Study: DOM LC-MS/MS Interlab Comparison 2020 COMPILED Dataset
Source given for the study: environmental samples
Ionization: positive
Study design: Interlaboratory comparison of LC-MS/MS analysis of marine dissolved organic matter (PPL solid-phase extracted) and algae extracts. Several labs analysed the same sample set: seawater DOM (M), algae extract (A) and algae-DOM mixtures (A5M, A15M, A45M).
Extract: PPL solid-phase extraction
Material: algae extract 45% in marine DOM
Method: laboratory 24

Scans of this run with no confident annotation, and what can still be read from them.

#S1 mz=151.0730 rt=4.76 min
55.0181:6[C3H3O+] 67.0543:3 78.9970:3 81.0700:11[C6H9+] 87.0441:75[C4H7O2+] 89.0598:30 91.0543:6[C7H7+] 93.0699:13[C7H9+] 95.0492:6[C6H7O+] 95.0854:10[C7H11+] 97.0077:53 103.0240:4 105.0700:13[C8H9+] 107.0856:53[C8H11+] 109.0649:72[C7H9O+] 109.1013:20 115.0241:3 119.0161:7 119.0198:3 119.0605:3 121.0346:5 123.0803:17[C8H11O+] 123.1170:12 133.0347:100 133.0645:3 133.1012:15 137.0300:8 151.0756:16[C9H11O2+ precursor]
Which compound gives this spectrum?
Composition C9H11O2+; not identified further.

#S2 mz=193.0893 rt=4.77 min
57.0338:7[C3H5O+] 59.0495:5[C3H7O+] 61.0286:3 71.0493:5[C4H7O+] 79.0213:8[C2H7OS+] 80.9479:9 99.0440:3 103.0390:12[C4H7O3+] 113.0597:6[C6H9O2+] 117.0546:3 131.0704:100[C6H11O3+] 137.0595:2 139.0182:8 156.0362:6 175.0273:2 175.0456:6 175.0818:20 193.0918:47
Annotation?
Best ion formula, uncertain: C8H17O3S+.

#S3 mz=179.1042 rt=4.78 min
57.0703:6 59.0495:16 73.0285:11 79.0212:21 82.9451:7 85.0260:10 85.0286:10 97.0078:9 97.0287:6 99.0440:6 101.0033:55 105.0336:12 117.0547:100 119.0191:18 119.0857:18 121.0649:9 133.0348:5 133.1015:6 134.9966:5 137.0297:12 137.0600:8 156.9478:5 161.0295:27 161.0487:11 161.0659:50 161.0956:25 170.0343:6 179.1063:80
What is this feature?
C11H15O2+; most likely C11H14O2 as [M+H]+. No structure assigned.

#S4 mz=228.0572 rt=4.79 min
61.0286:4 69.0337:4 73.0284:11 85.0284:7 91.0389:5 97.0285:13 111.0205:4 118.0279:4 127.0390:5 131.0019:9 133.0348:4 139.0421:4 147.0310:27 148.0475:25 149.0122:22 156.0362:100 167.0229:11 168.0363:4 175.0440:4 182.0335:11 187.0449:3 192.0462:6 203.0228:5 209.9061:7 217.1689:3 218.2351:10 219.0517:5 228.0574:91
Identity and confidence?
Low-mass fragments fit 91.0389 C3H7O3+, 73.0284 C3H5O2+. No confident formula. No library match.

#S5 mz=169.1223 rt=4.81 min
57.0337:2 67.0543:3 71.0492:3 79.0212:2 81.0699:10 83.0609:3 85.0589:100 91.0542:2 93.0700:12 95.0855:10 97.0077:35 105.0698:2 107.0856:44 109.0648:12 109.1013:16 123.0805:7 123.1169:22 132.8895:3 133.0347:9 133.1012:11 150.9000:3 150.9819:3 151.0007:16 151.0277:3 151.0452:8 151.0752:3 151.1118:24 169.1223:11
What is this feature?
C10H17O2+; most likely C10H16O2 as [M+H]+. No structure assigned.

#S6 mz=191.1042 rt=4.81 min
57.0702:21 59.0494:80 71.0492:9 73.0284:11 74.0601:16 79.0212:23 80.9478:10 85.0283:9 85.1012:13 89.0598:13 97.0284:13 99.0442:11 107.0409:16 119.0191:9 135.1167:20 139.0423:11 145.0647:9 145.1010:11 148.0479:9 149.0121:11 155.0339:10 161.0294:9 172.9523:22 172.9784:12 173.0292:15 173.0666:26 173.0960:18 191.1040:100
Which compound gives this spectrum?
Best ion formula, uncertain: C10H16NaO2+. This scan alone may not settle the call.

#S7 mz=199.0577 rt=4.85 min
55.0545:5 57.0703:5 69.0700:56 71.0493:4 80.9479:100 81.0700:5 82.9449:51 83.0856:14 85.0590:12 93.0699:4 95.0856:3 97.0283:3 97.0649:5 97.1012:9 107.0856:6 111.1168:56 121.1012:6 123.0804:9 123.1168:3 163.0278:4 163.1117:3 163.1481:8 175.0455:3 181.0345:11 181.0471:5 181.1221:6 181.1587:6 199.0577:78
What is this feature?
Best ion formula, uncertain: C7H12NaO5+. Much of the strong signal is not assigned to this ion.

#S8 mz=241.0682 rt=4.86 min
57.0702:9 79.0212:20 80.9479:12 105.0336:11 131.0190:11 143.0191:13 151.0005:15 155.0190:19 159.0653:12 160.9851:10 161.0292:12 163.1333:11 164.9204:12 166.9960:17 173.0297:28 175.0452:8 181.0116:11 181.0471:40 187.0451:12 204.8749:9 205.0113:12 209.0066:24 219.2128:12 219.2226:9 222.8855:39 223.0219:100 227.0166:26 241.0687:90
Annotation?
Composition C9H14NaO6+; not identified further.

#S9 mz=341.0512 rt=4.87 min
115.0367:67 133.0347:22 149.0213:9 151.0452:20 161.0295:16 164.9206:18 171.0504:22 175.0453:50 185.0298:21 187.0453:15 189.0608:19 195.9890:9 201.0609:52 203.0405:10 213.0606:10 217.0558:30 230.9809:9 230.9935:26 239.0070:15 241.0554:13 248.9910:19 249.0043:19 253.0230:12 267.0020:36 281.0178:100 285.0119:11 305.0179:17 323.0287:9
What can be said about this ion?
Best ion formula, uncertain: C9H18NaO10S+.

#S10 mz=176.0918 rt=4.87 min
55.0025:2 56.0498:6[C3H6N+] 60.0446:3 74.0600:6[C3H8NO+] 81.0701:2 84.0445:73[C4H6NO+] 85.0284:4 88.0394:2 98.0600:8[C5H8NO+] 99.0440:4 99.0803:2 100.0758:7[C5H10NO+] 102.0551:13[C4H8NO2+] 116.0707:100[C5H10NO2+] 117.0547:39[C5H9O3+] 118.0864:7[C5H12NO2+] 127.0390:4 130.0865:8[C6H12NO2+] 134.0816:2 141.0910:3 144.0656:79[C6H10NO3+] 144.1019:13 157.9752:3 158.0813:24[C7H12NO3+] 158.1176:6 159.0653:18[C7H11O4+] 176.0918:49[C7H14NO4+ precursor]
Identity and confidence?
[M+H]+ of C7H13NO4; best candidate, uncertain: dimethyl 2-aminopentanedioate, COC(=O)CCC(N)C(=O)OC. Class: Carboxylic acids and derivatives.
Possible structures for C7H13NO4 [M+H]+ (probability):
dimethyl 2-aminopentanedioate, COC(=O)CCC(N)C(=O)OC (51%)
something else (49%)

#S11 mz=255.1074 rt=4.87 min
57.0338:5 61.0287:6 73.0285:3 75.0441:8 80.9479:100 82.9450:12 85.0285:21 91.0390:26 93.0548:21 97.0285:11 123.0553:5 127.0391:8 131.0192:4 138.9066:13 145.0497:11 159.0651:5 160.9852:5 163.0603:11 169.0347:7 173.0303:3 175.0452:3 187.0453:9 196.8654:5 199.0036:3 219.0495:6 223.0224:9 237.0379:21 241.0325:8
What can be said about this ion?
C9H19O8+; most likely C9H18O8 as [M+H]+. No structure assigned.

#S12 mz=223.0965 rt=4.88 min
101.0600:3 103.0392:3 131.0194:3 133.0500:2 138.9742:2 139.0390:3 149.0235:100[C8H5O3+] 151.0016:3 155.0197:3 161.0450:7 164.9207:100 167.0346:3 173.0300:5 177.0547:36[C10H9O3+] 205.0554:2 209.0063:2 223.0947:8[C12H15O4+ precursor]
Best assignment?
Likely Diethyl phthalate, CCOC(=O)c1ccccc1C(=O)OCC (C12H14O4, [M+H]+).
Possible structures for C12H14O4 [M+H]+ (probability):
Diethyl phthalate, CCOC(=O)c1ccccc1C(=O)OCC (78%)
something else (22%)

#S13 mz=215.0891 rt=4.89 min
55.0545:2[C4H7+] 57.0702:2[C4H9+] 69.0699:2[C5H9+] 71.0492:4[C4H7O+] 80.9479:17 81.9980:1 85.0589:4 93.9300:1 96.9218:2 97.0650:2[C6H9O+] 101.0599:3[C5H9O2+] 109.1013:7 111.9893:1 116.0706:3 121.0648:2[C8H9O+] 123.0804:7[C8H11O+] 127.1118:34 129.0547:2[C6H9O3+] 137.0461:2 147.0653:2[C6H11O4+] 156.9543:10 173.1178:2 180.0681:3 183.0266:2 197.0054:3 215.0893:100[C8H16NaO5+ precursor]
Identity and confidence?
Best ion formula, uncertain: C8H16NaO5+. This spectrum alone may not be enough to confirm it.

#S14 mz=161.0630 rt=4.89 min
61.0109:7[C2H5S+] 69.0699:2 71.0493:10[C4H7O+] 84.0444:1 84.0809:4 85.0285:1 87.0442:7[C4H7O2+] 97.0285:2 99.0442:52[C5H7O2+] 101.0598:9[C5H9O2+] 104.0707:1 105.0699:2 116.0706:2 117.0701:1 119.0190:4 119.0856:2 129.0546:4 133.0349:4 133.0649:7 133.1012:1 137.0295:4 143.0192:1 143.0858:1 144.0658:2 144.1021:4 151.0452:4 161.0633:100[C7H13O2S+ precursor]
Best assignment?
Best ion formula, uncertain: C7H13O2S+. This spectrum alone may not be enough to confirm it.

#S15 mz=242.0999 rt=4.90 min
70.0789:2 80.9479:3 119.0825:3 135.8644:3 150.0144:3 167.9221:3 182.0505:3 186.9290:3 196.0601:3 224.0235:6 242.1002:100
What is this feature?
Composition C9H17NNaO5+; not identified further. This ion alone may not settle the call.

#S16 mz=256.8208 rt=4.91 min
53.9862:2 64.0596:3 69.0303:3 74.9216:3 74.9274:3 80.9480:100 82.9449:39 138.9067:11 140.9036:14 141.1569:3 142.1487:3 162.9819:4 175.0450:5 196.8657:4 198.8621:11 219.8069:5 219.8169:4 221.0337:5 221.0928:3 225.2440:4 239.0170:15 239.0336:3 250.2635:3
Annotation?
Likely inorganic or metal-containing ion.

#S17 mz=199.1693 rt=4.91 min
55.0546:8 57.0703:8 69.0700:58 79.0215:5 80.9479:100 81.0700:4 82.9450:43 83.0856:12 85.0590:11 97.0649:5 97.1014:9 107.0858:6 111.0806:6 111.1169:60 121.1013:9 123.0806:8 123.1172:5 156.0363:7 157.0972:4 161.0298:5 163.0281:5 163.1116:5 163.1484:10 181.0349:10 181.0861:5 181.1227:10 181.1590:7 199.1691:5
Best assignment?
Composition C12H23O2+; not identified further.

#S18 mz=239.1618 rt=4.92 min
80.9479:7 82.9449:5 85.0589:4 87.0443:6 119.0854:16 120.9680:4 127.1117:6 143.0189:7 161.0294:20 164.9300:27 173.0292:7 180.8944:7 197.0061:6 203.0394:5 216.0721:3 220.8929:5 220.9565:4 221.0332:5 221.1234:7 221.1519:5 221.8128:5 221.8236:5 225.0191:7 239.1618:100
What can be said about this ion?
Best ion formula, uncertain: C12H24NaO3+. This ion alone may not settle the call.

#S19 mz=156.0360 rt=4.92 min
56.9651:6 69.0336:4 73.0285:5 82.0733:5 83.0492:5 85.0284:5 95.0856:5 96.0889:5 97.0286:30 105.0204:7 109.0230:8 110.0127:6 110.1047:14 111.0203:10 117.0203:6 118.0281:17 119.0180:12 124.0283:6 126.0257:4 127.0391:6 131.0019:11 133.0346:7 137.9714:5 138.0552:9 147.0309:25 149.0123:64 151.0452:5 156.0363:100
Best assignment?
Low-mass fragments fit 83.0492 C5H7O+. No confident formula. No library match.
